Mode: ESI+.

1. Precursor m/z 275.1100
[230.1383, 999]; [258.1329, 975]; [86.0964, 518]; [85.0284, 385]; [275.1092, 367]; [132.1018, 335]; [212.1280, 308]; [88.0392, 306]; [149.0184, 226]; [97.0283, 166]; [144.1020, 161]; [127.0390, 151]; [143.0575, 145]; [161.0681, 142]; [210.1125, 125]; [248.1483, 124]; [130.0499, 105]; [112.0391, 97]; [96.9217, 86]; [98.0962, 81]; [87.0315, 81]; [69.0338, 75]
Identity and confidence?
Fragments with one fitting formula: 144.1020 C7H14NO2+, 130.0499 C5H8NO3+, 112.0391 C5H6NO2+, 98.0962 C6H12N+, 88.0392 C3H6NO2+, 86.0964 C5H12N+, 85.0284 C4H5O2+, 69.0338 C4H5O+. Often a marker: 86.0964 (leucine or isoleucine immonium); isomers are possible. RT = 0.4 min

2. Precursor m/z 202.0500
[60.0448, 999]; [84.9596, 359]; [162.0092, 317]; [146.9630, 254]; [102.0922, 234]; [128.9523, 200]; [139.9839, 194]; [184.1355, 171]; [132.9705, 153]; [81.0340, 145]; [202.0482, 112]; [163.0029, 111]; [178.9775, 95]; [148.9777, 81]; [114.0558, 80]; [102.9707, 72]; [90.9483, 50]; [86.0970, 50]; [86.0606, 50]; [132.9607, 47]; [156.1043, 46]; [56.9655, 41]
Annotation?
Fragments with one fitting formula: 114.0558 C5H8NO2+, 81.0340 C5H5O+, 60.0448 C2H6NO+. RT = 1.3 min

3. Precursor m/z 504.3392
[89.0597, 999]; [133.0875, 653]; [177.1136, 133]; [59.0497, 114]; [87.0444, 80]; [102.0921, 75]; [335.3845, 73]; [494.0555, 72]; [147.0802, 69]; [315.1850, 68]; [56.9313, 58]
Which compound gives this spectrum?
Ion C22H50NO11+, likely [M+NH4]+ of C22H46O11; structure open. This scan alone may not settle the call. Confidence 0.84. RT = 2.6 min.
Peak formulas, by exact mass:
- m/z 147.0802 C10H11O+
- m/z 89.0597 C4H9O2+
- m/z 87.0444 C4H7O2+
- m/z 59.0497 C3H7O+

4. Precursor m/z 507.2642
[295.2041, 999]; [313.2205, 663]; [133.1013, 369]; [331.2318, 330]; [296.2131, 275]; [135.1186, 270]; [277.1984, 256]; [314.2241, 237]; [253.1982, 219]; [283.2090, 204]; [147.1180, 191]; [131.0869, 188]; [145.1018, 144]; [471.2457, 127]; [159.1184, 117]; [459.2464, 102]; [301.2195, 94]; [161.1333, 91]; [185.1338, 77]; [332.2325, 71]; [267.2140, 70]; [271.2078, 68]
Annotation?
Precursor loses C6H8O6 to 331.2318. Fragments with one fitting formula: 161.1333 C12H17+, 145.1018 C11H13+, 133.1013 C10H13+. RT = 3.0 min

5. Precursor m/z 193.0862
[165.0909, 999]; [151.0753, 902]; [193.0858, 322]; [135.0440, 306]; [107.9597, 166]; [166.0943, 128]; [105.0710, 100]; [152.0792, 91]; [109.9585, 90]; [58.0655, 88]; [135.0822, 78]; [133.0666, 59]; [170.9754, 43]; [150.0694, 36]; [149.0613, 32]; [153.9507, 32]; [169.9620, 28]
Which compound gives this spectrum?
Composition C11H13O3+; not identified further. This scan alone may not settle the call. Confidence 0.98. RT = 3.2 min.
Peak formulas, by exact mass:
- m/z 193.0858 C11H13O3+ precursor
- m/z 165.0909 C10H13O2+ loss of CO
- m/z 151.0753 C9H11O2+ loss of C2H2O
- m/z 135.0440 C8H7O2+ loss of C3H6O
Possible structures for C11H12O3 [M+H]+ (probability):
- Piperonyl acetone, CC(=O)CCc1ccc2c(c1)OCO2 (21%)
- Helional, CC(C=O)Cc1ccc2c(c1)OCO2 (13%)
- not listed (66%)

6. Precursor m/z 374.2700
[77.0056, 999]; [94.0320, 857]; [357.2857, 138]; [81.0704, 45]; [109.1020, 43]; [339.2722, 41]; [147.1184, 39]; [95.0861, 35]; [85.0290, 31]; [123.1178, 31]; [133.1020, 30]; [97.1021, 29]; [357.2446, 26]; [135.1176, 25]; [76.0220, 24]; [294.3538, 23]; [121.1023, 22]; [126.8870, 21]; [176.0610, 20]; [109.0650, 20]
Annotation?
Tentative composition C20H40NO3S+. Confidence 0.66. RT = 4.7 min.
Peak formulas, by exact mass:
- m/z 109.1020 C8H13+
- m/z 94.0320 C2H8NOS+
- m/z 81.0704 C6H9+
- m/z 77.0056 C2H5OS+
Possible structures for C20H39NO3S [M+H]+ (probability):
- CCCCCCC(O)CC=CCCCCCCCC(=O)NCCSO (in silico) (14%)
- not listed (86%)

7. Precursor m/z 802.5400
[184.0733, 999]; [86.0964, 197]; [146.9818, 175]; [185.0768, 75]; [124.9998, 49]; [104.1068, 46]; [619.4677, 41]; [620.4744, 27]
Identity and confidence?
Tentative composition C44H78NNaO8P+. Confidence 0.87. RT = 5.0 min.
Peak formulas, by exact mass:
- m/z 146.9818 C2H5NaO4P+
- m/z 104.1068 C5H14NO+
- m/z 86.0964 C5H12N+

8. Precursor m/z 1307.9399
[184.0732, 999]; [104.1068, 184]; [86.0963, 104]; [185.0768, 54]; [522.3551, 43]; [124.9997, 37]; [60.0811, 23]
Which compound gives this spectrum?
Fragments with one fitting formula: 104.1068 C5H14NO+, 86.0963 C5H12N+. Often a marker: 104.1068 (choline); isomers are possible. RT = 5.2 min

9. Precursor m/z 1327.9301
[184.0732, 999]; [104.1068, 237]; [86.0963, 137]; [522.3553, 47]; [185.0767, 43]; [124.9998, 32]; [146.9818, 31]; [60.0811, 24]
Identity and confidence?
Fragments with one fitting formula: 104.1068 C5H14NO+, 86.0963 C5H12N+. Often a marker: 104.1068 (choline); isomers are possible. RT = 5.2 min

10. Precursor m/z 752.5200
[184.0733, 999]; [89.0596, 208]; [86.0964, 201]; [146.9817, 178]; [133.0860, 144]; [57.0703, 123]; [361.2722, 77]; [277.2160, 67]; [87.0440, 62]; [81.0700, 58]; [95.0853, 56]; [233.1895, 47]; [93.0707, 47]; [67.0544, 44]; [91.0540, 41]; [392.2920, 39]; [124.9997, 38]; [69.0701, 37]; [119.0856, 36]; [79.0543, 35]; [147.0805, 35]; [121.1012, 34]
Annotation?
Ion C42H75NO8P+, likely [M+H]+ of C42H74NO8P; structure open. Confidence 0.85. RT = 5.2 min.
Peak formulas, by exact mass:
- m/z 361.2722 C23H37O3+
- m/z 277.2160 C18H29O2+
- m/z 233.1895 C16H25O+
- m/z 184.0733 C5H15NO4P+
- m/z 95.0853 C7H11+
- m/z 93.0707 C7H9+
- m/z 91.0540 C7H7+
- m/z 87.0440 C4H7O2+
- m/z 86.0964 C5H12N+
- m/z 81.0700 C6H9+
- m/z 67.0544 C5H7+
- m/z 57.0703 C4H9+

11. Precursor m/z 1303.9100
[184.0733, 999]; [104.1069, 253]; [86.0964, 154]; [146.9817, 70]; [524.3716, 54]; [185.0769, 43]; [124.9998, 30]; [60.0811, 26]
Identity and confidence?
Fragments with one fitting formula: 104.1069 C5H14NO+, 86.0964 C5H12N+. Often a marker: 104.1069 (choline); isomers are possible. RT = 5.4 min

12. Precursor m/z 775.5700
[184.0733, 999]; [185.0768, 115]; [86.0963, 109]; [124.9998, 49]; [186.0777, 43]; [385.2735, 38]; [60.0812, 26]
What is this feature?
Ion C45H80N2O6P+, likely [M+H]+ of C45H79N2O6P; structure open. Confidence 0.86. RT = 5.6 min.
Peak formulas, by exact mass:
- m/z 184.0733 C5H15NO4P+
- m/z 124.9998 C2H6O4P+
- m/z 86.0963 C5H12N+

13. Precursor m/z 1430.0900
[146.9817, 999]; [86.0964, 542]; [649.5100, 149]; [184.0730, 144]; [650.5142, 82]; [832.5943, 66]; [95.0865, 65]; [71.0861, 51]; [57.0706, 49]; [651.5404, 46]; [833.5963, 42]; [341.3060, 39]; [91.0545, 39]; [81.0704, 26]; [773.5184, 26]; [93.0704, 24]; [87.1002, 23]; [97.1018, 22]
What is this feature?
Fragments with one fitting formula: 86.0964 C5H12N+, 71.0861 C5H11+. RT = 6.0 min

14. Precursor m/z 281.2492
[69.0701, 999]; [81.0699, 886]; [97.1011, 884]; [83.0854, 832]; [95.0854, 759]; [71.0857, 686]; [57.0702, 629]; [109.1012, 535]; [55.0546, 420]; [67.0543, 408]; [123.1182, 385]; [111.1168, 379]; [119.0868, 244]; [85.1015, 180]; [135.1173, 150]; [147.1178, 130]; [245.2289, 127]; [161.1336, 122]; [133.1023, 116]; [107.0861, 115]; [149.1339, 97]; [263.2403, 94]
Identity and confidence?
Tentative composition C18H33O2+. This scan alone may not settle the call. Confidence 0.72. RT = 6.1 min.
Peak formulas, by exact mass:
- m/z 135.1173 C10H15+ loss of C8H18O2
- m/z 111.1168 C8H15+ loss of C10H18O2
- m/z 109.1012 C8H13+ loss of C10H20O2
- m/z 107.0861 C8H11+ loss of C10H22O2
- m/z 97.1011 C7H13+ loss of C11H20O2
- m/z 95.0854 C7H11+ loss of C11H22O2
- m/z 85.1015 C6H13+ loss of C12H20O2
- m/z 83.0854 C6H11+ loss of C12H22O2
- m/z 81.0699 C6H9+
- m/z 71.0857 C5H11+
- m/z 69.0701 C5H9+
- m/z 67.0543 C5H7+
- m/z 57.0702 C4H9+
- m/z 55.0546 C4H7+

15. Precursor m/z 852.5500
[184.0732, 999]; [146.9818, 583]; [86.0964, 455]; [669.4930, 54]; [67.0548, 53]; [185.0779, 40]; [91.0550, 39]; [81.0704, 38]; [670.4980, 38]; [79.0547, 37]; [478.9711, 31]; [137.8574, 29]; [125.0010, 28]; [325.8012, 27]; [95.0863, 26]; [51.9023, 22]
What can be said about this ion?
Fragments with one fitting formula: 86.0964 C5H12N+, 67.0548 C5H7+. RT = 6.1 min

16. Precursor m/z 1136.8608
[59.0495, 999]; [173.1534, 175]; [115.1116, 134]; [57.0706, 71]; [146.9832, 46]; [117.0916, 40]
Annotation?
Fragments with one fitting formula: 59.0495 C3H7O+, 57.0706 C4H9+. RT = 6.1 min

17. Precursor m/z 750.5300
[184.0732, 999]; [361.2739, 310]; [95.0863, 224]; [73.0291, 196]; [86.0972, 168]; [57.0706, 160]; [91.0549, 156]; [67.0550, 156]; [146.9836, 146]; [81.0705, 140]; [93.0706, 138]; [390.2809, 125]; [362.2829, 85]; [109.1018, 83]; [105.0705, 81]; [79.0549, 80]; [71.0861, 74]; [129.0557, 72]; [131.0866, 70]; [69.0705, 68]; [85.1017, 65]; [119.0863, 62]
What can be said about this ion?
Fragments with one fitting formula: 119.0863 C9H11+, 109.1018 C8H13+, 105.0705 C8H9+, 95.0863 C7H11+, 93.0706 C7H9+, 91.0549 C7H7+, 86.0972 C5H12N+, 85.1017 C6H13+, 81.0705 C6H9+, 79.0549 C6H7+, 73.0291 C3H5O2+, 71.0861 C5H11+, 69.0705 C5H9+, 67.0550 C5H7+, 57.0706 C4H9+. Often a marker: 91.0549 (benzyl or tropylium); isomers are possible. Ranked ion formulas (unconfirmed): C46H72NO7+ (88% of fragment height). RT = 6.2 min

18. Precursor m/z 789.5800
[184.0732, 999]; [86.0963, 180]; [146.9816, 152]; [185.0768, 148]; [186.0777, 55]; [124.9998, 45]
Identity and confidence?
Tentative composition C43H83NO9P+. RT = 6.5 min

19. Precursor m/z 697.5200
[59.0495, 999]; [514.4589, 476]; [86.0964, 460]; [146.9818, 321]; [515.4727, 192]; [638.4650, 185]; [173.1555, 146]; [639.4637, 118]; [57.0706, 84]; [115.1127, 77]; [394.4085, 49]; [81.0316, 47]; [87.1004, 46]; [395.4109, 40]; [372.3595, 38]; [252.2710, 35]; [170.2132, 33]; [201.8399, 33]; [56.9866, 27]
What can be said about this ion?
Fragments with one fitting formula: 86.0964 C5H12N+, 59.0495 C3H7O+, 57.0706 C4H9+. Often a marker: 86.0964 (leucine or isoleucine immonium); isomers are possible. RT = 6.6 min

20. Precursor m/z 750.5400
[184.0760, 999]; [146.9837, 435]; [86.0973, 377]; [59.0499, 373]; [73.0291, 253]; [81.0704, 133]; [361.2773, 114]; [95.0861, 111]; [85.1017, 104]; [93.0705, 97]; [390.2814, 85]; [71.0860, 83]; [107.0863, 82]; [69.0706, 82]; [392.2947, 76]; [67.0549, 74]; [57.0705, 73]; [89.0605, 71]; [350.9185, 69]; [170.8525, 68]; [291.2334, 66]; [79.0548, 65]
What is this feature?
Tentative composition C43H77NO7P+. Confidence 0.66. RT = 7.1 min.
Peak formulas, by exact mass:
- m/z 392.2947 C27H38NO+
- m/z 361.2773 C26H35N+•
- m/z 291.2334 C19H31O2+
- m/z 184.0760 C12H10NO+
- m/z 146.9837 C4H4O4P+
- m/z 107.0863 C8H11+
- m/z 95.0861 C7H11+
- m/z 93.0705 C7H9+
- m/z 86.0973 C5H12N+
- m/z 85.1017 C6H13+
- m/z 81.0704 C6H9+
- m/z 79.0548 C6H7+
- m/z 73.0291 C3H5O2+
- m/z 71.0860 C5H11+
- m/z 69.0706 C5H9+
- m/z 67.0549 C5H7+
- m/z 59.0499 C3H7O+
- m/z 57.0705 C4H9+

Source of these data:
Sample origin: Homo sapiens
MS platform: Q Exactive
Preparation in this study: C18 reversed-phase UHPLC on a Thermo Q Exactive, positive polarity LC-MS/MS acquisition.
Material: blood plasma
Method: C18 RP-UHPLC, positive mode, Q Exactive
Dataset: ONR HumanStudy
MassIVE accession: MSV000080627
